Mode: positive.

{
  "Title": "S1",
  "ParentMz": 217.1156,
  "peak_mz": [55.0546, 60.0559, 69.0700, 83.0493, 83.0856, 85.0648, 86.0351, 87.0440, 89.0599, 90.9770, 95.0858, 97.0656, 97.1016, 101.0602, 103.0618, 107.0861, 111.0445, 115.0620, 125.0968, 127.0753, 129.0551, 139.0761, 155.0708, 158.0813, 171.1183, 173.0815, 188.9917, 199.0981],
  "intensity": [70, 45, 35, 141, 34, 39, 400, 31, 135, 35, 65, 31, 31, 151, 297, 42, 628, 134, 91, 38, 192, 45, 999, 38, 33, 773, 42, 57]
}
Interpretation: By mass alone: 89.0599 C4H9O2+. RT 8.6 min.

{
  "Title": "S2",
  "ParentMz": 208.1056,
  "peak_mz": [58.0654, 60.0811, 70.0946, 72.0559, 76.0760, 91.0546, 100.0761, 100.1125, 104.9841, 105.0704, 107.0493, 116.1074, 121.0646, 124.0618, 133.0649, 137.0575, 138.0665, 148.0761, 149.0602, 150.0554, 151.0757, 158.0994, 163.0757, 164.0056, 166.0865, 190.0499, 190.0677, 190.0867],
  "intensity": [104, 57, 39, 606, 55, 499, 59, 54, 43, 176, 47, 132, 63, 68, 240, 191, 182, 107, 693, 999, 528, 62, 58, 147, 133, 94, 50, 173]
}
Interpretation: By mass alone: 138.0665 C6H8N3O+, 116.1074 C6H14NO+, 100.1125 C6H14N+, 100.0761 C5H10NO+, 76.0760 C3H10NO+, 72.0559 C2H6N3+, 60.0811 C3H10N+, 58.0654 C3H8N+. RT 7.4 min.

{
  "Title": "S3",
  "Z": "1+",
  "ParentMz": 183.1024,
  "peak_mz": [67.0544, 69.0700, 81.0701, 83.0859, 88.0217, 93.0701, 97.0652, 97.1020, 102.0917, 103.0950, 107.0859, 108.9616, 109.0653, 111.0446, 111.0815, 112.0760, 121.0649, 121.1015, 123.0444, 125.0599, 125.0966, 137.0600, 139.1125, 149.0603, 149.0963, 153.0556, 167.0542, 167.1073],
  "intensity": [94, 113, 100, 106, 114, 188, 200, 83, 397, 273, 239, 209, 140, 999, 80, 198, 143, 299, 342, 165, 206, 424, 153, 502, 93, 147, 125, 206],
  "assignment": ["C5H7+", "C5H9+", "C6H9+", "C6H11+", "", "C7H9+", "C6H9O+", "C7H13+", "", "", "C8H11+", "", "C7H9O+", "C6H7O2+", "C7H11O+", "", "C8H9O+", "C9H13+", "C7H7O2+", "C7H9O2+", "C8H13O+", "C8H9O2+", "C9H15O+", "C9H9O2+", "", "C8H9O3+", "", ""]
}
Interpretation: Ion C10H15O3+, likely [M+H]+ of C10H14O3; structure open. RT 8.9 min.

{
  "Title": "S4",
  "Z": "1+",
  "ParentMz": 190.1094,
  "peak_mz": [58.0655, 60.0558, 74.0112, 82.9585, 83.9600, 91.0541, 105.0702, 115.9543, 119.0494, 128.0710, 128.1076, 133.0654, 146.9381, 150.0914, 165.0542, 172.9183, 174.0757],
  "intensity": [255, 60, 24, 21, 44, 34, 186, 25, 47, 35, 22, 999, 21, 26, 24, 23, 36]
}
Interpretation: By mass alone: 58.0655 C3H8N+. RT 9.1 min.

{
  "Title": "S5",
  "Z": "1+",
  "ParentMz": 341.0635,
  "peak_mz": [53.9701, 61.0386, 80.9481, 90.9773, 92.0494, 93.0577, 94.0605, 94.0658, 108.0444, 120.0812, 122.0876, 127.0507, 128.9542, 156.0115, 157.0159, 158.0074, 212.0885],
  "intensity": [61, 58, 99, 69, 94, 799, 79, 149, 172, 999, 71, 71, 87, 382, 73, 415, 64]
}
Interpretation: By mass alone: 127.0507 C5H7N2O2+, 120.0812 C8H10N+, 108.0444 C6H6NO+, 94.0658 C6H8N+, 92.0494 C6H6N+. Commonly read as 120.0812 (phenylalanine immonium), though other structures fit. RT 9.6 min.

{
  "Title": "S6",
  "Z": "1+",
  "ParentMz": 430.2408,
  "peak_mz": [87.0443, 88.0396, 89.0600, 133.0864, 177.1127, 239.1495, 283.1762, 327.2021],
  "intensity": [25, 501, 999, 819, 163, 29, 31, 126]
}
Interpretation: By mass alone: 133.0864 C6H13O3+, 89.0600 C4H9O2+, 88.0396 C3H6NO2+. Commonly read as 133.0864 (polyethylene glycol unit), 89.0600 (polyethylene glycol unit), though other structures fit. RT 9.4 min.

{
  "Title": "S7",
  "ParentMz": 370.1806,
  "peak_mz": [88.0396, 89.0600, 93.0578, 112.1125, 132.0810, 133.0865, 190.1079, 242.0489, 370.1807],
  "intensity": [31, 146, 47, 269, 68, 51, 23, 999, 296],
  "assignment": ["", "", "", "C7H14N+", "C9H10N+", "", "", "C10H12NO4S+", "precursor"]
}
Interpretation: Likely Amisulpride, CCN1CCCC1CNC(=O)c1cc(S(=O)(=O)CC)c(N)cc1OC (C17H27N3O4S, [M+H]+). RT 9.4 min.
Chance of each structure for C17H27N3O4S [M+H]+: Amisulpride, CCN1CCCC1CNC(=O)c1cc(S(=O)(=O)CC)c(N)cc1OC 88% | none of these 12%

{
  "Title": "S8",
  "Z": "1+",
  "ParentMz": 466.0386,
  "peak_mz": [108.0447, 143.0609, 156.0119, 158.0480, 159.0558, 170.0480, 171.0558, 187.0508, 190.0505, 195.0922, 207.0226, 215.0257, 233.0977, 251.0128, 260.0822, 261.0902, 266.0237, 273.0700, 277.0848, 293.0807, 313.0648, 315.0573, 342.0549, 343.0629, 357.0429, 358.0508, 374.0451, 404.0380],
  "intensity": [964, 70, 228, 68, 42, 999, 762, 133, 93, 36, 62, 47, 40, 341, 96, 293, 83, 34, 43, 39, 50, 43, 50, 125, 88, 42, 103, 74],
  "assignment": ["C6H6NO+", "C9H7N2+", "C6H6NO2S+", "", "C9H7N2O+", "", "C10H7N2O+", "C10H7N2O2+", "C10H8NO3+", "", "", "", "C17H13O+", "", "C16H10N3O+", "C16H11N3O+•", "C10H8N3O4S+", "", "", "", "C16H13N2O3S+", "", "C16H12N3O4S+", "C16H13N3O4S+•", "", "C16H12N3O5S+", "C16H12N3O6S+", "C17H14N3O5S2+"]
}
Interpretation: Tentatively CC(=O)Nc1ccc(N=Nc2c(S(=O)(=O)O)cc3cc(S(=O)(=O)O)ccc3c2O)cc1 or a related isomer (C18H15N3O8S2, [M+H]+). RT 8.2 min.

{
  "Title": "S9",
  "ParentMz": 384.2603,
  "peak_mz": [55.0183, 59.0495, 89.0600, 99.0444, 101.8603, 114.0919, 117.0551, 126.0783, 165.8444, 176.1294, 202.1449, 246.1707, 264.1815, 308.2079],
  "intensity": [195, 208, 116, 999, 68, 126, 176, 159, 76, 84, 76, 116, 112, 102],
  "assignment": ["C3H3O+", "C3H7O+", "C4H9O2+", "C5H7O2+", "", "", "C5H9O3+", "", "", "C8H18NO3+", "C10H20NO3+", "", "C12H26NO5+", "C14H30NO6+"]
}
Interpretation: Ion C17H38NO8+, likely [M+NH4]+ of C17H34O8; structure open. This scan alone may not settle the call. RT 9.6 min.

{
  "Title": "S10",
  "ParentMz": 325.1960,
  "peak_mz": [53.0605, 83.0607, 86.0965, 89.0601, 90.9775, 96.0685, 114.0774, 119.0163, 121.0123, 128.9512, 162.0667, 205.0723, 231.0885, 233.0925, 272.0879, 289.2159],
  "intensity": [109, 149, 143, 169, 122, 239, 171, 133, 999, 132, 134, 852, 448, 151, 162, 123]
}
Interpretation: By mass alone: 89.0601 C4H9O2+, 86.0965 C5H12N+, 83.0607 C4H7N2+. Commonly read as 89.0601 (polyethylene glycol unit), though other structures fit. RT 9.1 min.

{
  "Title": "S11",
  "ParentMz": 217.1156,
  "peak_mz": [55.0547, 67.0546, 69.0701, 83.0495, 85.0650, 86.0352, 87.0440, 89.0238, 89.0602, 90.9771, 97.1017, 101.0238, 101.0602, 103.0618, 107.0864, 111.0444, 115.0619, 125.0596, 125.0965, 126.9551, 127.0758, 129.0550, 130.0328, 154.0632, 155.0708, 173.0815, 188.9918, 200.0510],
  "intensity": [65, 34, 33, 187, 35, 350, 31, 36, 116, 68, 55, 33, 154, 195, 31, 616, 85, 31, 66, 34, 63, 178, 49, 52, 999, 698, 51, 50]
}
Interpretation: By mass alone: 89.0602 C4H9O2+. RT 9.4 min.

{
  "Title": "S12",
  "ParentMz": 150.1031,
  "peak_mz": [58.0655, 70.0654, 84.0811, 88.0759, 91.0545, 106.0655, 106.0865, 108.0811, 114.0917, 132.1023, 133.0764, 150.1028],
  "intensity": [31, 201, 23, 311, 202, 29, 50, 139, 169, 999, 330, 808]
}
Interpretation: Precursor loses NH3 to 133.0764. By mass alone: 133.0764 C8H9N2+, 108.0811 C7H10N+, 91.0545 C7H7+, 70.0654 C4H8N+. Commonly read as 91.0545 (benzyl or tropylium), 70.0654 (proline immonium), though other structures fit. RT 8.3 min.

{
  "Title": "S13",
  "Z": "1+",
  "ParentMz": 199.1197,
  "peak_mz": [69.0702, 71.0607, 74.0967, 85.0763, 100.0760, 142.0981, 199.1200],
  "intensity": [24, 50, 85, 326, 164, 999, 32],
  "assignment": ["", "C3H7N2+", "C4H12N+", "C4H9N2+", "C5H10NO+", "C6H12N3O+", "precursor"]
}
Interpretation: Likely Mebicar, CN1C(=O)N(C)C2C1N(C)C(=O)N2C (C8H14N4O2, [M+H]+). RT 8.7 min.
Chance of each structure for C8H14N4O2 [M+H]+: Mebicar, CN1C(=O)N(C)C2C1N(C)C(=O)N2C 70% | none of these 30%

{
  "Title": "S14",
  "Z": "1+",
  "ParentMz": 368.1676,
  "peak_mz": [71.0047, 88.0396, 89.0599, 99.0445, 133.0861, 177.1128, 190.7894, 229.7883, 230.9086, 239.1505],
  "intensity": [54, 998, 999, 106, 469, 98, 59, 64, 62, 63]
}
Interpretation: Formula candidates: C13H26N3O9+ (score 0.76, explains 73%). The first would be C13H25N3O9 as [M+H]+. If C13H26N3O9+: main product ions: 239.1505 C10H23O6+, 177.1128 C8H17O4+, 133.0861 C6H13O3+, 99.0445 C5H7O2+, 89.0599 C4H9O2+, 88.0396 C3H6NO2+. RT 8.9 min.

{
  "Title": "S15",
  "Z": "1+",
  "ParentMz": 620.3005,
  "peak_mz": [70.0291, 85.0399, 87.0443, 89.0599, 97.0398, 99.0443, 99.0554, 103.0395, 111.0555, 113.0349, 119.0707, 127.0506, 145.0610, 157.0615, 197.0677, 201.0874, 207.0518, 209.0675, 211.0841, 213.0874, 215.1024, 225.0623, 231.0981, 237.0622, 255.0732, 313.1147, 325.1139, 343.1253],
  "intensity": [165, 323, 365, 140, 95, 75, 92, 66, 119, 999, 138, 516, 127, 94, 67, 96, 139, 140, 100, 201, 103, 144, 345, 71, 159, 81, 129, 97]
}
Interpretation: By mass alone: 157.0615 C6H9N2O3+, 145.0610 C5H9N2O3+, 127.0506 C5H7N2O2+, 119.0707 C5H11O3+, 113.0349 C4H5N2O2+, 111.0555 C5H7N2O+, 103.0395 C4H7O3+, 99.0554 C4H7N2O+, 99.0443 C5H7O2+, 97.0398 C4H5N2O+, 89.0599 C4H9O2+, 87.0443 C4H7O2+, 85.0399 C3H5N2O+, 70.0291 C3H4NO+. RT 8.0 min.

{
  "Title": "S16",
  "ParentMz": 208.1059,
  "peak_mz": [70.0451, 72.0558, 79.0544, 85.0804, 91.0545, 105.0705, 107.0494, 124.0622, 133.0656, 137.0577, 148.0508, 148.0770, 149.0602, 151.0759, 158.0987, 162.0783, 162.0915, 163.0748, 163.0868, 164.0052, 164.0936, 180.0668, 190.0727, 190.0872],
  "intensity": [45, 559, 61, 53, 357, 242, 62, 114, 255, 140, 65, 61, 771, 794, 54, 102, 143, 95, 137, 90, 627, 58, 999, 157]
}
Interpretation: By mass alone: 164.0936 C7H10N5+, 162.0783 C7H8N5+, 148.0508 C7H6N3O+, 79.0544 C6H7+, 72.0558 C2H6N3+. RT 7.8 min.

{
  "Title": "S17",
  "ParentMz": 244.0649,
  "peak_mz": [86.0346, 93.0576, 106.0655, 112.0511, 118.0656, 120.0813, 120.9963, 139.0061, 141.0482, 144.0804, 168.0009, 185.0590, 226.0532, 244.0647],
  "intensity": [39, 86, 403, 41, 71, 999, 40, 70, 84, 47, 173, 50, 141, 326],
  "assignment": ["", "", "C7H8N+", "", "C8H8N+", "C8H10N+", "C3H5O3S+", "C3H7O4S+", "", "C10H10N+", "", "", "C10H12NO3S+", "precursor"]
}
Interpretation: Ion C10H14NO4S+, likely [M+H]+ of C10H13NO4S; structure open. RT 9.1 min.

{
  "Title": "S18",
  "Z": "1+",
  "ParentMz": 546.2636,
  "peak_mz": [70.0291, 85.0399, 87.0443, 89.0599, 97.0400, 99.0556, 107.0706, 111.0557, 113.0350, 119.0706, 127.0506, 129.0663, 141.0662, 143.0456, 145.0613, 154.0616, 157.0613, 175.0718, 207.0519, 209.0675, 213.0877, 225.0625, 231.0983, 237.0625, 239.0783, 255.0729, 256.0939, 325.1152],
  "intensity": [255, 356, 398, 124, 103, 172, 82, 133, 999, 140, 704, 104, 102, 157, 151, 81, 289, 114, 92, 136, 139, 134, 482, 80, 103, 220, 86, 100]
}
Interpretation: By mass alone: 157.0613 C6H9N2O3+, 154.0616 C6H8N3O2+, 145.0613 C5H9N2O3+, 143.0456 C5H7N2O3+, 141.0662 C6H9N2O2+, 129.0663 C5H9N2O2+, 127.0506 C5H7N2O2+, 119.0706 C5H11O3+, 113.0350 C4H5N2O2+, 111.0557 C5H7N2O+, 107.0706 C4H11O3+, 99.0556 C4H7N2O+, 97.0400 C4H5N2O+, 89.0599 C4H9O2+, 87.0443 C4H7O2+, 85.0399 C3H5N2O+, 70.0291 C3H4NO+. RT 7.9 min.

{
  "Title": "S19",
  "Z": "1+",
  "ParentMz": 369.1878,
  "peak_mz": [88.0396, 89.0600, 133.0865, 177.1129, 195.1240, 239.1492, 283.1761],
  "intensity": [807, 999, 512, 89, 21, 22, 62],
  "assignment": ["C3H6NO2+", "C4H9O2+", "C6H13O3+", "C8H17O4+", "", "", "C12H27O7+"]
}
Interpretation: Ion C14H29N2O9+, likely [M+H]+ of C14H28N2O9; structure open. RT 8.9 min.
Chance of each structure for C14H28N2O9 [M+H]+: NC(=O)NC(=O)OCCOCCOCCOCCOCCOCCO (in silico) 21% | none of these 79%

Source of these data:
Acquired on: Q Exactive
Preparation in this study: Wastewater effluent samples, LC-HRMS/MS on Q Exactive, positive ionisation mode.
Method: positive mode LC-MS/MS Q Exactive
Material: wastewater effluent
Project: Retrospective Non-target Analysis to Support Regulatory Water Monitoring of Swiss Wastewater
